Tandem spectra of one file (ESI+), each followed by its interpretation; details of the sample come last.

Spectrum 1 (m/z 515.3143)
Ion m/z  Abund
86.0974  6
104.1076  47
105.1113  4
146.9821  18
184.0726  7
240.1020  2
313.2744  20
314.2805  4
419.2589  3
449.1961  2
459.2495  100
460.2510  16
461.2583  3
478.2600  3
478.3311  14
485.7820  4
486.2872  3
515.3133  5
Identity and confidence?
Precursor loses C4H8 to 459.2495. Fragments with one fitting formula: 104.1076 C5H14NO+, 86.0974 C5H12N+. Commonly read as 104.1076 (choline), though other structures fit. No formula scored well. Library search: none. Eluted at 7.0 min.

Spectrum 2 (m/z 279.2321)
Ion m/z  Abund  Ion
67.0568  20
79.0555  13  C6H7+
81.0715  55
93.0708  23  C7H9+
95.0866  100  C7H11+
96.0902  9
105.0708  14  C8H9+
107.0854  23  C8H11+
109.1015  32  C8H13+
121.1014  20  C9H13+
123.1167  10  C9H15+
131.0854  17  C10H11+
133.1006  9  C10H13+
135.1190  18
147.1176  13  C11H15+
149.1318  14  C11H17+
159.1164  12
173.1339  11
What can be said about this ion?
Likely the lipid FA 18:3 (C18H30O2, [M+H]+). (p = 0.82). Eluted at 7.1 min.

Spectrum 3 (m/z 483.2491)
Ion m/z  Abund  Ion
95.0866  4  C7H11+
98.9845  5
123.1183  3
148.9976  14  C2H7NaO4P+
155.0098  9
173.0200  5
223.0342  4  C5H13NaO6P+
265.2508  4
308.2963  18
309.2983  8
313.2737  47  C19H37O3+
314.2775  6
335.2586  8
339.2900  100
340.2934  41
341.2949  6
375.2542  4
483.2503  32  C23H41NaO7P+ precursor
Best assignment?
Tentatively CCC=CCC=CCC=CCCCCCCCC(=O)OCC(O)COP(=O)(O)OCC or a related isomer (C23H41O7P, [M+Na]+). Class: Glycerophospholipids. This ion alone may not settle the call. (p = 0.52). Eluted at 7.1 min.

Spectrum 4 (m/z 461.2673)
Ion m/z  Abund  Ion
81.0712  5  C6H9+
93.0708  9  C7H9+
95.0865  10  C7H11+
98.9849  39  H4O4P+
107.0861  7  C8H11+
109.1013  7  C8H13+
119.0860  5  C9H11+
121.1012  12  C9H13+
127.0160  43  C2H8O4P+
133.1016  6  C10H13+
135.1162  8  C10H15+
155.0106  72  C3H8O5P+
161.1334  5  C12H17+
183.0413  49  C5H12O5P+
201.0520  17  C5H14O6P+
261.2206  9  C18H29O+
335.2589  100  C21H35O3+
336.2618  24
What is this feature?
Tentatively CCC=CCC=CCC=CCCCCCCCC(=O)OCC(O)COP(=O)(O)OCC or a related isomer (C23H41O7P, [M+H]+). (p = 0.52). Eluted at 7.1 min.
Possible structures for C23H41O7P [M+H]+ (probability): CCC=CCC=CCC=CCCCCCCCC(=O)OCC(O)COP(=O)(O)OCC 43%; CCC=CCC=CCC=CCCCCCCCC(=O)OC(CO)COP(=O)(O)OCC (in silico) 4%; none of these 53%

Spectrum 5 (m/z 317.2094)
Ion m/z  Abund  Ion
105.0348  12  C7H5O+
149.0592  30  C9H9O2+
317.2091  100  C18H30NaO3+ precursor
Best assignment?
Composition C18H30NaO3+; not identified further. This ion alone may not settle the call. (p = 0.98). Eluted at 7.2 min.

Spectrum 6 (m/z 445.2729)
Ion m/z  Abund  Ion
81.0711  5  C6H9+
95.0864  4  C7H11+
98.9850  25  H4O4P+
155.0109  100  C3H8O5P+
183.0419  59  C5H12O5P+
245.2268  4
443.3166  4
Best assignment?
Best ion formula, uncertain: C23H42O6P+. This ion alone may not settle the call. (p = 0.81). Eluted at 7.5 min.

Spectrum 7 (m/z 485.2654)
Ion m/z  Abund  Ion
95.0859  3  C7H11+
97.0681  2
123.1181  2  C9H15+
133.1001  2
148.9969  31  C2H7NaO4P+
176.9929  3  C3H7NaO5P+
218.9953  2
223.0331  8  C5H13NaO6P+
313.2810  3
337.2741  19
338.2785  5
377.2636  9  C21H38NaO4+
378.2750  3
439.2217  4  C21H37NaO6P+
467.2497  3
483.2684  3
485.2656  100  C23H43NaO7P+ precursor
Annotation?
Tentatively CCCCCC=CCC=CCCCCCCCC(=O)OCC(O)COP(=O)(O)OCC or a related isomer (C23H43O7P, [M+Na]+). (p = 0.55). Eluted at 7.5 min.
Possible structures for C23H43O7P [M+Na]+ (probability): CCCCCC=CCC=CCCCCCCCC(=O)OCC(O)COP(=O)(O)OCC 55%; CCCCCC=CCC=CCCCCCCCC(=O)OC(CO)COP(=O)(O)OCC (in silico) 5%; none of these 40%

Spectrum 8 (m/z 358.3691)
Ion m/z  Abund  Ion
106.0866  6  C4H12NO2+
340.3554  12  C22H46NO+
358.3700  100  C22H48NO2+ precursor
Identity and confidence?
Composition C22H48NO2+; not identified further. (p = 1.00). Eluted at 7.7 min.

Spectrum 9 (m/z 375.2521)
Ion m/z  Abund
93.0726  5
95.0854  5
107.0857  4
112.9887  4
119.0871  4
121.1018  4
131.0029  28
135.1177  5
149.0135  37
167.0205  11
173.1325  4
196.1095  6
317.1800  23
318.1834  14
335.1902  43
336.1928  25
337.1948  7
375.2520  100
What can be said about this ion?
Composition C21H36NaO4+; not identified further. This ion alone may not settle the call. Some main peaks are unassigned, so the spectrum may be mixed. Eluted at 7.7 min.

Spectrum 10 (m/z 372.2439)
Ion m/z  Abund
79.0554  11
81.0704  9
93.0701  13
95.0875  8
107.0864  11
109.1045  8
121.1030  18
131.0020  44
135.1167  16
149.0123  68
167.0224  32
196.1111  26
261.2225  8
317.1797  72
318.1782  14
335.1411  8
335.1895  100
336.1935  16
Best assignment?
Fragments with one fitting formula: 135.1167 C10H15+, 107.0864 C8H11+, 93.0701 C7H9+, 81.0704 C6H9+, 79.0554 C6H7+. No formula scored well. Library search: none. Eluted at 7.8 min.

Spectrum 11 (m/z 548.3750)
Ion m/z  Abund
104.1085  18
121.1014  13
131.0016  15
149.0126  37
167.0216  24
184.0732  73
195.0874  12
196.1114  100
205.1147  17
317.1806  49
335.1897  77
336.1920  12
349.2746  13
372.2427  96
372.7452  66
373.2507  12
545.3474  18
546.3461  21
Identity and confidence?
Fragments with one fitting formula: 121.1014 C9H13+, 104.1085 C5H14NO+. Commonly read as 104.1085 (choline), though other structures fit. No formula scored well. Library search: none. Eluted at 7.8 min.

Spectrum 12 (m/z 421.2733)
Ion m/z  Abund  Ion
98.9846  31  H4O4P+
116.9949  2
127.0168  2
136.9997  2
155.0102  100  C3H8O5P+
156.0146  3
157.0183  1
173.0211  2
183.0417  60  C5H12O5P+
184.0437  2
185.0506  2
335.3459  1
419.2809  1
What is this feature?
Best ion formula, uncertain: C21H42O6P+. (p = 0.58). Eluted at 7.8 min.

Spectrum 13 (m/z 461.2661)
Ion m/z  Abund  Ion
85.1026  2  C6H13+
127.0152  2
148.9975  27  C2H7NaO4P+
155.0116  3
167.0080  2  C2H9NaO5P+
176.9935  3
200.9838  2
218.9923  3
223.0375  7
313.2758  32  C19H37O3+
314.2783  7
335.2574  3  C19H36NaO3+
337.2771  4
353.2683  9
354.2712  3
415.2251  3  C19H37NaO6P+
443.2556  2  C21H41NaO6P+
461.2654  100  C21H43NaO7P+ precursor
What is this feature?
Tentatively CCCCCCCCCCCCCCCC(=O)OCC(O)COP(=O)(O)OCC or a related isomer (C21H43O7P, [M+Na]+). (p = 0.67). Eluted at 7.8 min.
Possible structures for C21H43O7P [M+Na]+ (probability): CCCCCCCCCCCCCCCC(=O)OCC(O)COP(=O)(O)OCC 67%; none of these 33%

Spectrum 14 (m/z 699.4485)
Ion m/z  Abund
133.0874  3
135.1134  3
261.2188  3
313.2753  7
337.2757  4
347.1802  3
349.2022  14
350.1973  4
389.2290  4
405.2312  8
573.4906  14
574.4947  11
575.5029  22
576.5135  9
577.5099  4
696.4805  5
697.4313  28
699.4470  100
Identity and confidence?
No formula scored well. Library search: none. Eluted at 7.9 min.

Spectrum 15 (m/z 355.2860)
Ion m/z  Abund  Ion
67.0567  6
81.0736  7
95.0858  15  C7H11+
107.0871  6
109.1019  13  C8H13+
117.0732  7
119.0868  5  C9H11+
121.1030  7
133.1041  5
151.1473  5  C11H19+
161.1351  6
245.2271  7  C18H29+
263.2394  13  C18H31O+
335.1883  5
355.2842  100  C21H39O4+ precursor
Annotation?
Ion C21H39O4+, likely [M+H]+ of C21H38O4; structure open. (p = 0.84). Eluted at 8.2 min.

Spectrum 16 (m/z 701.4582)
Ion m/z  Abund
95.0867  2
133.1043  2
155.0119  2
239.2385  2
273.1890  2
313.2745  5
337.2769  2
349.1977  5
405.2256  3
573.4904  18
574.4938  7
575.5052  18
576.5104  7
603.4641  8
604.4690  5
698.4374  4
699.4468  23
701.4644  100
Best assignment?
Fragments with one fitting formula: 95.0867 C7H11+. No formula scored well. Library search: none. Eluted at 8.3 min.

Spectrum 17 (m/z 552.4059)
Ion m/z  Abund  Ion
86.0967  3
104.1072  20  C5H14NO+
124.9996  4
184.0739  100  C5H15NO4P+
185.0768  8
186.0767  2
258.1109  3
369.3372  7  C23H45O3+
370.3414  2
475.3175  1
534.3978  6
535.3960  2
549.3814  2
550.3744  2
550.6328  2
552.4055  31  C28H59NO7P+ precursor
What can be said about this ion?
Ion C28H59NO7P+, likely [M+H]+ of C28H58NO7P; structure open. (p = 0.96). Eluted at 8.3 min.

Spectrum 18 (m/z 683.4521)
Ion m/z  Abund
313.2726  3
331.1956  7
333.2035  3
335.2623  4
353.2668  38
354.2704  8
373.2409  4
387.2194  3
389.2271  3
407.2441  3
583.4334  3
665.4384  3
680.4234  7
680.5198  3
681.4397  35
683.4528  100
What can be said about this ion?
Ion C39H64NaO8+, likely [M+Na]+ of C39H64O8; structure open. Eluted at 8.3 min.

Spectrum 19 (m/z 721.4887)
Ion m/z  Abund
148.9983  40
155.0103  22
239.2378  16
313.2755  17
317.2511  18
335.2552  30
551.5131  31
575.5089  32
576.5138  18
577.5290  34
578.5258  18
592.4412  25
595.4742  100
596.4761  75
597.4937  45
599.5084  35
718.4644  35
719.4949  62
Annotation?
No formula scored well. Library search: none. Eluted at 8.4 min.

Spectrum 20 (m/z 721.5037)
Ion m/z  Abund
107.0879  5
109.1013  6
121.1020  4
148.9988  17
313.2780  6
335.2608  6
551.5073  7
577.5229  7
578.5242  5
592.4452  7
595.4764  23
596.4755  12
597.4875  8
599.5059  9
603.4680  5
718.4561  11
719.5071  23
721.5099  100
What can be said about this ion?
Fragments with one fitting formula: 121.1020 C9H13+, 109.1013 C8H13+. No formula scored well. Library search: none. Eluted at 8.4 min.

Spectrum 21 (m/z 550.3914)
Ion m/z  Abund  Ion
95.0855  5  C7H11+
109.0984  5
155.0114  5
184.0735  6
216.0616  6
378.3745  21  C25H48NO+
379.3827  5
409.3699  100  C26H49O3+
410.3706  22
411.3774  6
548.3569  5
Which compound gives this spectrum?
Best ion formula, uncertain: C32H56NO4S+. (p = 0.70). Eluted at 8.6 min.

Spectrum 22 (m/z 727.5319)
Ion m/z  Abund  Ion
147.1181  9  C11H15+
183.0425  15  C5H12O5P+
261.2242  17
313.2713  12
335.2588  13  C21H35O3+
341.3083  10  C21H41O3+
423.3881  13
550.4849  27
568.4976  12
598.4945  11
599.5070  43  C39H67O4+
600.5141  24
601.5229  100  C39H69O4+
602.5271  38
603.4590  10
603.5306  11
724.4967  11
725.4921  11
What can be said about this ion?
Ion C41H76O8P+, likely [M+H]+ of C41H75O8P; structure open. (p = 0.89). Eluted at 8.7 min.
Possible structures for C41H75O8P [M+H]+ (probability): CCC=CCC=CCC=CCCCCCCCC(=O)OC(COC(=O)CCCCCCCCCCCCCCCCC)COP(=O)(O)OCC 52%; CCCCCC=CCC=CCCCCCCCCCC(=O)OC(COC(=O)CCCCCCCC=CCCCCCC)COP(=O)(O)OCC 5%; none of these 43%

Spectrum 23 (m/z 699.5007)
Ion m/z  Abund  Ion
95.0859  9  C7H11+
109.1006  7  C8H13+
121.1027  13  C9H13+
183.0394  9
239.2401  11
261.2240  11
263.2402  8
313.2750  20  C19H37O3+
335.2584  10  C21H35O3+
337.2751  8  C21H37O3+
538.4496  23
573.4919  89  C37H65O4+
574.4924  47
575.5060  100  C37H67O4+
576.5137  24
637.4564  7  C37H66O6P+
696.4788  12
697.4313  13
Identity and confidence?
[M+H]+ of C39H71O8P; probably CCC=CCC=CCC=CCCCCCCCC(=O)OC(COC(=O)CCCCCCCCCCCCCCC)COP(=O)(O)OCC or a near isomer. Class: Glycerophospholipids. (p = 0.89). Eluted at 8.7 min.
Possible structures for C39H71O8P [M+H]+ (probability): CCC=CCC=CCC=CCCCCCCCC(=O)OC(COC(=O)CCCCCCCCCCCCCCC)COP(=O)(O)OCC 31%; none of these 69%

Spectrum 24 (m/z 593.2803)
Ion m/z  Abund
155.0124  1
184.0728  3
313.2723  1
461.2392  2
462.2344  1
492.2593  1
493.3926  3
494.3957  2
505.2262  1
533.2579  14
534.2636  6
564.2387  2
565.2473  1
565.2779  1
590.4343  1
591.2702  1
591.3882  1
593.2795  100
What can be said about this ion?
Precursor loses C2H4O2 to 533.2579, C5H8O4 to 461.2392. Formula candidates: C27H45O14+, score 0.22. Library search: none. Eluted at 8.8 min.

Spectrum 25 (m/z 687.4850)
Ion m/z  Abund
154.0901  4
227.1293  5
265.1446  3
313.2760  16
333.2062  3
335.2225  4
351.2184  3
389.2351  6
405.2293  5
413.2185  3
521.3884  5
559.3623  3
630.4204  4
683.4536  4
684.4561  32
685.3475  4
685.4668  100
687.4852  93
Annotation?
Formula candidates: C41H67O8+, score 0.40. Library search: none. Eluted at 8.9 min.

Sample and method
Source given for the study: food metagenome
Instrument: maXis
Preparation in this study: Standard ethanol extraction; C18 reversed-phase UHPLC; Bruker maXis Impact Q-TOF, positive polarity LC-MS/MS.
Sample metadata: extract: ethanol; method: C18 RP-UHPLC, positive mode, maXis Impact; material: cauliflower; treatment: raw
Data set: GFOP - Food - Plate12 fruit vegetable
